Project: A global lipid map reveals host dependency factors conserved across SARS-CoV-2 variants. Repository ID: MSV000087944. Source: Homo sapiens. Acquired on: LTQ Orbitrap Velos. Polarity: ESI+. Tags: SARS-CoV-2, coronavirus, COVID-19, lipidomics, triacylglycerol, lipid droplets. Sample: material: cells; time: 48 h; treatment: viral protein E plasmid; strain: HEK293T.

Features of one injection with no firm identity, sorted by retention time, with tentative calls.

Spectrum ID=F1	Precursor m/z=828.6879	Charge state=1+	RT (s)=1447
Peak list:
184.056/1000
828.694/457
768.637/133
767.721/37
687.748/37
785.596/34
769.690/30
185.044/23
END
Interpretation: Tentative composition C48H95NO7P+. A better scan would help confirm this.

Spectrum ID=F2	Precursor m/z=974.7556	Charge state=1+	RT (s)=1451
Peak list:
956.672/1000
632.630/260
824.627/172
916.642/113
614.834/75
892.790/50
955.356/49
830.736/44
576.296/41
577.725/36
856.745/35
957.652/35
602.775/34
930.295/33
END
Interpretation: Tentative composition C54H104NO13+. Much of the strong signal is not assigned to this ion.

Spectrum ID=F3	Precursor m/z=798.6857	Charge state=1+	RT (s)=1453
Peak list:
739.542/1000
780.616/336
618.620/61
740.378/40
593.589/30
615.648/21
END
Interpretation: Tentative composition C47H92NO8+. A better scan would help confirm this. Much of the strong signal is not assigned to this ion.

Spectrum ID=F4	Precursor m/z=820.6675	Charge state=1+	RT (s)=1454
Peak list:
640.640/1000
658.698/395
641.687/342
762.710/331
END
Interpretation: Tentative composition C47H91NNaO8+. Another ion of the same compound would help confirm this.
Peak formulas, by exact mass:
  640.640 C42H83NNaO+

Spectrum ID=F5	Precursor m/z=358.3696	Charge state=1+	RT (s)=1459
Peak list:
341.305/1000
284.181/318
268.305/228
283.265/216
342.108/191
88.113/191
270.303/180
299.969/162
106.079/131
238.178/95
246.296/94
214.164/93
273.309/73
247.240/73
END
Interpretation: Tentative composition C22H48NO2+.

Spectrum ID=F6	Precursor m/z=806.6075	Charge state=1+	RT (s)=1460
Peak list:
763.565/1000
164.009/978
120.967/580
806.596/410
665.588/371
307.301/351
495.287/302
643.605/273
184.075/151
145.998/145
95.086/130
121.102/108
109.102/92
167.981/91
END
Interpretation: Tentative composition C45H86NNaO7P+. Class: Glycerophospholipids.
Peak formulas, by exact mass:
  95.086 C7H11+
  109.102 C8H13+
  121.102 C9H13+
  145.998 C2H6NNaO3P+
  164.009 C2H8NNaO4P+
  307.301 C21H39O+
  495.287 C25H45NaO6P+
  665.588 C43H78NaO3+
  763.565 C43H81NaO7P+

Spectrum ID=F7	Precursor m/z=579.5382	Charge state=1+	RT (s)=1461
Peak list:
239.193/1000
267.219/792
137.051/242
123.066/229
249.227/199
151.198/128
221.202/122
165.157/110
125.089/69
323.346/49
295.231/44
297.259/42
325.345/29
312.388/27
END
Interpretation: The ion is C37H71O4+. A better scan would help confirm this. Much of the strong signal is not assigned to this ion.

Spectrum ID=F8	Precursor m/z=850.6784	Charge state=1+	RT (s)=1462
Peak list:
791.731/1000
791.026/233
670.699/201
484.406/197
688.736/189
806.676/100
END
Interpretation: Tentative composition C48H93NNaO9+. Another ion of the same compound would help confirm this.

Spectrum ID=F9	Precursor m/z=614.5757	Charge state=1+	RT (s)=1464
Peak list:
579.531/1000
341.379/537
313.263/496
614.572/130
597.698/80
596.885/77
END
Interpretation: Tentative composition C37H76NO5+. A better scan would help confirm this.
Peak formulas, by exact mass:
  341.379 C23H49O+
  614.572 C37H76NO5+ (precursor)

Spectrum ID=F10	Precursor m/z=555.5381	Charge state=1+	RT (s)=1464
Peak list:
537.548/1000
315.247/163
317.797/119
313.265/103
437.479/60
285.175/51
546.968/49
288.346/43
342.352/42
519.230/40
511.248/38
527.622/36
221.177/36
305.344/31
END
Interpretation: Tentative composition C35H71O4+. Another ion of the same compound would help confirm this. Much of the strong signal is not assigned to this ion.

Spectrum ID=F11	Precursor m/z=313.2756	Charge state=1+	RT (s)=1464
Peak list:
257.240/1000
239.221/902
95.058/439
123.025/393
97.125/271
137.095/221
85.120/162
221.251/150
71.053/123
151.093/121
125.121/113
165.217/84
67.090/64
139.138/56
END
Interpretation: The ion is C19H37O3+. A better scan would help confirm this. Much of the strong signal is not assigned to this ion.

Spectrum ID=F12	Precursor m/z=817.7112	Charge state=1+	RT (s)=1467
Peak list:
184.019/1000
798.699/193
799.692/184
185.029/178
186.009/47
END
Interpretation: Tentative composition C47H96N2O6P+. The selected precursor is its M+2 isotope peak.

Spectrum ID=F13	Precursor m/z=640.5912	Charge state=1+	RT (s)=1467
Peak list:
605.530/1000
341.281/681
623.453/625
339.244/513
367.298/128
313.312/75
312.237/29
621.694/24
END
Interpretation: Tentative composition C39H78NO5+. A better scan would help confirm this. Much of the strong signal is not assigned to this ion.

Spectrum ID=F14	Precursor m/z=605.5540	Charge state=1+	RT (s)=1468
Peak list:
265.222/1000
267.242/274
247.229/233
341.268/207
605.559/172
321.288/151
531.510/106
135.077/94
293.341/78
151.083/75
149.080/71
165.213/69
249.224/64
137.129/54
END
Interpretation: The ion is C39H73O4+. A better scan would help confirm this. Much of the strong signal is not assigned to this ion.

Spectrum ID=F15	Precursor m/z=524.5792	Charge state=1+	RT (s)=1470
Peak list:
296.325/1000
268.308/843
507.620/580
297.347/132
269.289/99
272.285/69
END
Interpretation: Tentative composition C35H74NO+. A better scan would help confirm this.

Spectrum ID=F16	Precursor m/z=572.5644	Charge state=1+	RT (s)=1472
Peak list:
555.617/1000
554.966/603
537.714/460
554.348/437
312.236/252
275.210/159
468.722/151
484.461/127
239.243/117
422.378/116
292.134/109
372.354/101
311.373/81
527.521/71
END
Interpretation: Tentative composition C35H74NO4+. A better scan would help confirm this.

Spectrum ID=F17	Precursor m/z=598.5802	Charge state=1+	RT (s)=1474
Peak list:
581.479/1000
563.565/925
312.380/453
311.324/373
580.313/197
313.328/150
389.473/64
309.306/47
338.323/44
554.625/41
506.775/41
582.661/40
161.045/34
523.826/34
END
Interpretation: Tentative composition C37H76NO4+. Much of the strong signal is not assigned to this ion.

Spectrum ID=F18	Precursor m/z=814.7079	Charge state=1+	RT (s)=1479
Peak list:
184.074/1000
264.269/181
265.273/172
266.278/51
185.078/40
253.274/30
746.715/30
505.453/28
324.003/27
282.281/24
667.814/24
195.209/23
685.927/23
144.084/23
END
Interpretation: A weak lead: CerP 48:1;O2, C48H96NO6P, [M+H]+.
Peak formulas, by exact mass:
  184.074 C5H15NO4P+
  264.269 C18H34N+

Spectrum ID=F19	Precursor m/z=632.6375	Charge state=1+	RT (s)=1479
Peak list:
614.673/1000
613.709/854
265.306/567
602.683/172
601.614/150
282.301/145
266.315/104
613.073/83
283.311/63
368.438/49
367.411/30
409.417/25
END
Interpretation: Reads as inorganic or metal-containing ion.

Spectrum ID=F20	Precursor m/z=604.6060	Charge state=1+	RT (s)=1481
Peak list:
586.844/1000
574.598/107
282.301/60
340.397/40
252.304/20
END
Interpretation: The ion is C40H78NO2+. A better scan would help confirm this. Much of the strong signal is not assigned to this ion.

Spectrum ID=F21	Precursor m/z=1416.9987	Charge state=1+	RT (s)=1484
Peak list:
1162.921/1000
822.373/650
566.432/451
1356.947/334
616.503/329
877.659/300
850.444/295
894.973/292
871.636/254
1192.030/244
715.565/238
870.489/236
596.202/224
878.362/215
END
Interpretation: Tentative composition C77H144NO17P2+.

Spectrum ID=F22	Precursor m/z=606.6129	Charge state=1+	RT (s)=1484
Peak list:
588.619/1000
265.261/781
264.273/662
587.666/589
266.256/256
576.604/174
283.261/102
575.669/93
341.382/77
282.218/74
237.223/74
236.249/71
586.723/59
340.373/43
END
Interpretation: Tentative composition C40H78NO2+. The selected precursor is its M+2 isotope peak.

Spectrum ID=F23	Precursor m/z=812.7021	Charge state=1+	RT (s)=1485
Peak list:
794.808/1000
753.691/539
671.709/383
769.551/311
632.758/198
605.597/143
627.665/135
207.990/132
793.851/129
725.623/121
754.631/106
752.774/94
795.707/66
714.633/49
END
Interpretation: Tentative composition C48H94NO8+. A better scan would help confirm this.

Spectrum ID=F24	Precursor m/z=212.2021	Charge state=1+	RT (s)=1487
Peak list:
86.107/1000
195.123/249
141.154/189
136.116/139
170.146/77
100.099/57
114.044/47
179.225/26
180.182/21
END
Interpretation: Tentative composition C13H26NO+. A better scan would help confirm this. Much of the strong signal is not assigned to this ion.

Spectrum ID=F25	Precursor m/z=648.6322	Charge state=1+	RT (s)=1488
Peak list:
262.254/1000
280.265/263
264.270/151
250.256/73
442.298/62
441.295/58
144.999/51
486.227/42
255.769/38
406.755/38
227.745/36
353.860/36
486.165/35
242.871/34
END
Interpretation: Likely formula C42H81NO3 ([M+H]+, ion C42H82NO3+). A better scan would help confirm this.
Peak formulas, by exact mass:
  262.254 C18H32N+
  264.270 C18H34N+
  280.265 C18H34NO+

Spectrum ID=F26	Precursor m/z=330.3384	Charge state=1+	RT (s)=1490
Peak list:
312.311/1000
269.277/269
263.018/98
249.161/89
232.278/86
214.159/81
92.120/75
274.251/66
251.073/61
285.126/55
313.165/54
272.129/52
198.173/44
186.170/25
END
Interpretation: Tentative composition C20H44NO2+. Much of the strong signal is not assigned to this ion.

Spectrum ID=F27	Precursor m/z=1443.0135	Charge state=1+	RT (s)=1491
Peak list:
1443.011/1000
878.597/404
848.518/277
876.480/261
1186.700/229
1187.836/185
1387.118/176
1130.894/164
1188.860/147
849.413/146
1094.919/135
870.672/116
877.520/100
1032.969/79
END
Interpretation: Tentative composition C79H146NO17P2+.

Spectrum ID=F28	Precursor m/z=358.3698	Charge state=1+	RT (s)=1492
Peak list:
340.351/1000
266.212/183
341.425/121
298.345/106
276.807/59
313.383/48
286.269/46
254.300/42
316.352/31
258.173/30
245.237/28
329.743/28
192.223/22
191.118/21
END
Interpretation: The ion is C22H48NO2+. Much of the strong signal is not assigned to this ion.

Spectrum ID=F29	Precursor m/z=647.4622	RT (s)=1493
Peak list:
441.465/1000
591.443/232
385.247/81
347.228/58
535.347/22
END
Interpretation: The ion is C42H64O3P+. A better scan would help confirm this.
